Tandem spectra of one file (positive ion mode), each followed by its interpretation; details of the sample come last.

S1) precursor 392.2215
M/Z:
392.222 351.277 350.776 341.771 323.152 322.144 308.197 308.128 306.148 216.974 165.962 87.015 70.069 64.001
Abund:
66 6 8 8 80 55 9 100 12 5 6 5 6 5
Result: Assigned ions: 322.144 C20H20NO3+, 308.128 C19H18NO3+. Ion formula probably C25H30NO3+. Estimated probability 0.79. Eluted at 13.5 min.

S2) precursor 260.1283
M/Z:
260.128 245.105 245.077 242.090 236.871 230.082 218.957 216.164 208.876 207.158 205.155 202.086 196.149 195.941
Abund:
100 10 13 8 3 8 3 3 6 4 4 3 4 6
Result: Main product ions: 230.082 C13H12NO3+, 202.086 C12H12NO2+. Ion formula probably C15H18NO3+. Eluted at 12.7 min.

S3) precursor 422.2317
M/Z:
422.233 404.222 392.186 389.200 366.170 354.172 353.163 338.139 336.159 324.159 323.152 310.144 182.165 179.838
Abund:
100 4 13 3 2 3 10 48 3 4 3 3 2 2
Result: Peaks explained: 404.222 C26H30NO3+, 354.172 C21H24NO4+. Ion formula probably C26H32NO4+. Eluted at 13.4 min.

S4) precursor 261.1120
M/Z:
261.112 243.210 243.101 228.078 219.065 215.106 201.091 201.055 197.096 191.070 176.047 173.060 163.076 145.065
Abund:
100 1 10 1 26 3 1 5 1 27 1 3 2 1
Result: Mass differences fit H2O to 243.101, C3H6 to 219.065. Assigned ions: 219.065 C12H11O4+, 191.070 C11H11O3+. Ion C15H17O4+, likely [M+H]+ of C15H16O4; structure open. Estimated probability 0.87. Eluted at 13.2 min.
Candidates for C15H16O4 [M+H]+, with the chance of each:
  Hemigossypol, Cc1cc(O)c2c(C=O)c(O)c(O)c(C(C)C)c2c1, p=12%
  Cc1cc2c(C(C)C)c(O)c(O)cc2c(O)c1C=O, p=3%
  not listed, p=85%

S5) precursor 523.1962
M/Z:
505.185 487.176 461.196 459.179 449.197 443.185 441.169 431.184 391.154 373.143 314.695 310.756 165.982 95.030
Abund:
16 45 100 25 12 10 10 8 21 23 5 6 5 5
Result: Mass differences fit C2H2O3 to 449.197, C5H8O4 to 391.154. Assigned ions: 487.176 C29H27O7+, 461.196 C28H29O6+, 449.197 C27H29O6+, 391.154 C24H23O5+. Ion formula probably C29H31O9+. Estimated probability 0.58. Eluted at 13.2 min.

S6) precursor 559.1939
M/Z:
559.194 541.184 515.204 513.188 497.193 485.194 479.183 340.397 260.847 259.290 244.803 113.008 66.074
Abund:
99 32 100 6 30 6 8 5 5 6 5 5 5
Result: Candidate ion formulas, none certain: C27H31N2O11+, score 0.23. Eluted at 13.5 min.

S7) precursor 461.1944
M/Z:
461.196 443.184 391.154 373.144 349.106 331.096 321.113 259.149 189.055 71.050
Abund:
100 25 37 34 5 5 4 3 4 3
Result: Low-mass fragments fit 71.050 C4H7O+. Candidate ion formulas, none certain: C26H30NaO6+, score 0.12. Eluted at 13.3 min.

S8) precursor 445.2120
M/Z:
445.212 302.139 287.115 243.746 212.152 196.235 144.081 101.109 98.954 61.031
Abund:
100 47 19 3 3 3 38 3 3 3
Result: Fragment formulas: 302.139 C17H20NO4+, 144.081 C10H10N+. Ion formula probably C27H29N2O4+. Estimated probability 0.51. Eluted at 13.5 min.
Candidates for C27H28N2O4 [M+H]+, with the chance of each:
  Cc1[nH]c2ccccc2c1CN1CCC2(CC1)CC(=O)c1cc(C=CC(=O)CO)ccc1O2, p=14%
  COC(=O)C=Cc1ccc2c(c1)C(=O)CC1(CCN(C(C)c3cc4ccccc4[nH]3)CC1)O2, p=4%
  CC(c1c[nH]c2ccccc12)N1CCCC2(CC1)CC(=O)c1cc(C=CC(=O)O)ccc1O2, p=3%
  Cn1c(CN2CCC3(CC2)CC(=O)c2cc(C=CC(=O)CO)ccc2O3)cc2ccccc21, p=3%
  not listed, p=76%

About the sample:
Source: Gossypium
MS platform: Q Exactive
Preparation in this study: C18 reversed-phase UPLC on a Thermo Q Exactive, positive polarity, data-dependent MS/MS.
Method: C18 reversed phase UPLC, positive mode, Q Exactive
Material: cotton leaves
Title: Massive Cotton pos gutcontent faeces
MassIVE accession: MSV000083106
